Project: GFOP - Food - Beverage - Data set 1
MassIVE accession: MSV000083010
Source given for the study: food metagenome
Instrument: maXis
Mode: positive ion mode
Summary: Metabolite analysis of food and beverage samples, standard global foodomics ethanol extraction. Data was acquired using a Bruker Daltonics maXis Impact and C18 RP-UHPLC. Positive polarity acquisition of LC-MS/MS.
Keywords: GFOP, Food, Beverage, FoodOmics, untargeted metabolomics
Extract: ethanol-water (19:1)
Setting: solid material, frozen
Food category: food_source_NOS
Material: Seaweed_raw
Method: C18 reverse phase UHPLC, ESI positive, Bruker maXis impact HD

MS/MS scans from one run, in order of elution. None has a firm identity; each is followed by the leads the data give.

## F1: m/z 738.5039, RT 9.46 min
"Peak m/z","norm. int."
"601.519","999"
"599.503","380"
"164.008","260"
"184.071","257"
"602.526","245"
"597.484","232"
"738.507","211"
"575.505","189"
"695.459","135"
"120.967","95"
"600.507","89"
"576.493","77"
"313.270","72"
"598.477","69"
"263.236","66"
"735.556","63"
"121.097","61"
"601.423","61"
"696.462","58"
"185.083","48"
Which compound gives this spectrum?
Best ion formula, uncertain: C39H74NNaO8P+. Class: Glycerophospholipids. Confidence 0.86.
Peak formulas, by exact mass: m/z 164.008 C2H8NNaO4P+; m/z 263.236 C16H32NaO+; m/z 575.505 C37H67O4+; m/z 597.484 C37H66NaO4+; m/z 599.503 C37H68NaO4+; m/z 601.519 C37H70NaO4+; m/z 602.526 C35H73NO4P+; m/z 738.507 C39H74NNaO8P+ (precursor)

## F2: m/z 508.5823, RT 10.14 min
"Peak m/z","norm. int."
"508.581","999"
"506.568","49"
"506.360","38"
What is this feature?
Ion formula C35H74N+; adduct and structure open.

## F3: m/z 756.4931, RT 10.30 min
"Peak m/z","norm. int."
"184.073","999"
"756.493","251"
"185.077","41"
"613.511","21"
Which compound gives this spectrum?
A weak lead: PC 36:8, C44H72NO8P, [M+H-H2O]+. This scan alone may not settle the call. Confidence 0.62.
Peak formulas, by exact mass: m/z 184.073 C5H15NO4P+; m/z 756.493 C44H71NO7P+ (precursor)

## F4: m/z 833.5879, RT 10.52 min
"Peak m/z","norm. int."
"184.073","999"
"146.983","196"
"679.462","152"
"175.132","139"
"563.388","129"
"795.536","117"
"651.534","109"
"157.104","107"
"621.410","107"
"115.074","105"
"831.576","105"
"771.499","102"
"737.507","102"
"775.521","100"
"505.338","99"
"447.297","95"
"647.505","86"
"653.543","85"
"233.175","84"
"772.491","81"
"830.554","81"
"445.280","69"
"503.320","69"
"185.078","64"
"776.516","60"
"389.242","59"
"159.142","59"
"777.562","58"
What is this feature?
A weak lead: PC 40:7, C48H82NO8P, [M+H]+. The selected precursor is its M+1 isotope peak. Confidence 0.61.

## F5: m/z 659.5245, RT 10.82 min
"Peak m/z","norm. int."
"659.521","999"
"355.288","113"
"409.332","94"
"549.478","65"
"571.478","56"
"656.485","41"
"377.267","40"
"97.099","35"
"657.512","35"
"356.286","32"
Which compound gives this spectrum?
Ion formula C39H72NaO6+; adduct and structure open.

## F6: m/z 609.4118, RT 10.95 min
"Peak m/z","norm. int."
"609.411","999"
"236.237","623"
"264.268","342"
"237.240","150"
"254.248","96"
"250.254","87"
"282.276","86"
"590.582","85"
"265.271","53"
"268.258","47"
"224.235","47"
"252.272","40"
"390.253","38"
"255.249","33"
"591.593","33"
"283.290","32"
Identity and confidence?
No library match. Formula candidates: C33H57N2O8+, score 0.23.

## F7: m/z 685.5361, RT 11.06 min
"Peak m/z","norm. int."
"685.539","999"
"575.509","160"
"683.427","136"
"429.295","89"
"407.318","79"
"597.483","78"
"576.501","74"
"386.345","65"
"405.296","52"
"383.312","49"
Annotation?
Ion formula C41H74NaO6+; adduct and structure open. This scan alone may not settle the call.

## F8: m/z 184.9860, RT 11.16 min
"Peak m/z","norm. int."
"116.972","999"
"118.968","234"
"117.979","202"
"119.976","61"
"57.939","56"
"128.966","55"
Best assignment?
Likely inorganic or metal-containing ion. Confidence 0.80.

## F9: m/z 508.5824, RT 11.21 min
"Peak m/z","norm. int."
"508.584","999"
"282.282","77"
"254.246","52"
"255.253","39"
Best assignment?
Best ion formula, uncertain: C35H74N+.

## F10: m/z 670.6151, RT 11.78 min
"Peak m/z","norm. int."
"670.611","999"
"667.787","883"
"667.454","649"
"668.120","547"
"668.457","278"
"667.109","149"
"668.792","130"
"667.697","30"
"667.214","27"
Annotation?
Best ion formula, uncertain: C42H81NNaO3+. This ion alone may not settle the call. Much of the strong signal is not assigned to this ion.

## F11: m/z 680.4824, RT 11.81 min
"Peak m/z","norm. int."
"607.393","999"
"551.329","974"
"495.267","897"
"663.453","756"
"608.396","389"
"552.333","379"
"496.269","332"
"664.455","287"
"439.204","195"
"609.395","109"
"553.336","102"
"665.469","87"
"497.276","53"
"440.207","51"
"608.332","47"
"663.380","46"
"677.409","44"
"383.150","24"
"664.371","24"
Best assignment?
[M+NH4]+ of C42H63O4P, probably Tris(2,4-di-tert-butylphenyl)phosphate, CC(C)(C)c1ccc(OP(=O)(Oc2ccc(C(C)(C)C)cc2C(C)(C)C)Oc2ccc(C(C)(C)C)cc2C(C)(C)C)c(C(C)(C)C)c1. Class: Organic phosphoric acids and derivatives. Confidence 0.80.
Peak formulas, by exact mass: m/z 439.204 C26H32O4P+; m/z 495.267 C30H40O4P+; m/z 551.329 C34H48O4P+; m/z 607.393 C38H56O4P+ (loss of C4H11N); m/z 663.453 C42H64O4P+ (loss of NH3)
Chance of each structure for C42H63O4P [M+NH4]+: 80% Tris(2,4-di-tert-butylphenyl)phosphate, CC(C)(C)c1ccc(OP(=O)(Oc2ccc(C(C)(C)C)cc2C(C)(C)C)Oc2ccc(C(C)(C)C)cc2C(C)(C)C)c(C(C)(C)C)c1; 20% none of these

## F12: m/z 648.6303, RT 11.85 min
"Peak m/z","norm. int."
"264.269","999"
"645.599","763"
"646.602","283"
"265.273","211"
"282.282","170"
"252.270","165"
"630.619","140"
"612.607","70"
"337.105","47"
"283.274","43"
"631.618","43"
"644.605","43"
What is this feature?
Lipid Cer 42:2;O2 (C42H81NO3, [M+H]+); chains and positions are not fixed. Much of the strong signal is not assigned to this ion.

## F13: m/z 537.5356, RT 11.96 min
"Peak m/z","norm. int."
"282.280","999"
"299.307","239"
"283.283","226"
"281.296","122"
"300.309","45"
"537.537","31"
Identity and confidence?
[M+H]+ of C34H68N2O2; a weak lead is N-[2-(hexadecanoylamino)ethyl]hexadecanamide, CCCCCCCCCCCCCCCC(=O)NCCNC(=O)CCCCCCCCCCCCCCC or something close to it. Class: Fatty Acyls. Confidence 0.68.
Peak formulas, by exact mass: m/z 281.296 C18H37N2+; m/z 282.280 C18H36NO+; m/z 299.307 C18H39N2O+; m/z 537.537 C34H69N2O2+ (precursor)
Chance of each structure for C34H68N2O2 [M+H]+: 68% N-[2-(hexadecanoylamino)ethyl]hexadecanamide, CCCCCCCCCCCCCCCC(=O)NCCNC(=O)CCCCCCCCCCCCCCC; 32% none of these

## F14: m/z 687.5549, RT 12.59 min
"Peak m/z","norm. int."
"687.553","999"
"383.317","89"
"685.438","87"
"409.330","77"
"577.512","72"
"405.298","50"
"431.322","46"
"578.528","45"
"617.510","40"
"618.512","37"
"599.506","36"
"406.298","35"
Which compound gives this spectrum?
Likely formula C41H76O6 ([M+Na]+, ion C41H76NaO6+). Class: Glycerolipids. Confidence 0.87.
Peak formulas, by exact mass: m/z 383.317 C23H43O4+; m/z 405.298 C23H42NaO4+; m/z 599.506 C39H67O4+ (loss of C2H9NaO2); m/z 617.510 C37H70NaO5+ (loss of C4H6O); m/z 687.553 C41H76NaO6+ (precursor)

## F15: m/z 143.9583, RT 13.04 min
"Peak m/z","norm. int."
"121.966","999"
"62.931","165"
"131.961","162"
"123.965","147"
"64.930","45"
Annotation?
Likely inorganic or metal-containing ion. Confidence 0.80.

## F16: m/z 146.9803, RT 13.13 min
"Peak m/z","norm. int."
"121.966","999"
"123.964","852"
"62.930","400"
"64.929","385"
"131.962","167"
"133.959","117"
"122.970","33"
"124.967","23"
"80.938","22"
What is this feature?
Likely inorganic or metal-containing ion. Confidence 0.80.

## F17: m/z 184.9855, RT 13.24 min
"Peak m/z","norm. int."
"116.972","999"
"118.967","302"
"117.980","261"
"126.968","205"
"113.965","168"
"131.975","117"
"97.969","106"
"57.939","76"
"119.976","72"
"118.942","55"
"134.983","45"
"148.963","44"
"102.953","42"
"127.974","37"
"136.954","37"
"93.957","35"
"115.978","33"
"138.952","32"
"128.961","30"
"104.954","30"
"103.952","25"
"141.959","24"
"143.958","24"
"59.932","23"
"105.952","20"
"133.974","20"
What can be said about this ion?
Likely inorganic or metal-containing ion. Confidence 0.80.

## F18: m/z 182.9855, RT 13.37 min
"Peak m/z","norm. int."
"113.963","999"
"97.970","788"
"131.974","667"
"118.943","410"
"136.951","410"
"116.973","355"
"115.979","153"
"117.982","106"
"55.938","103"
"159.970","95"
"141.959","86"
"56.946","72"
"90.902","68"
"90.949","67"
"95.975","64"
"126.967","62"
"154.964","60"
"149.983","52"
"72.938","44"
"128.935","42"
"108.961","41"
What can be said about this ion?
Likely inorganic or metal-containing ion. Confidence 0.80.
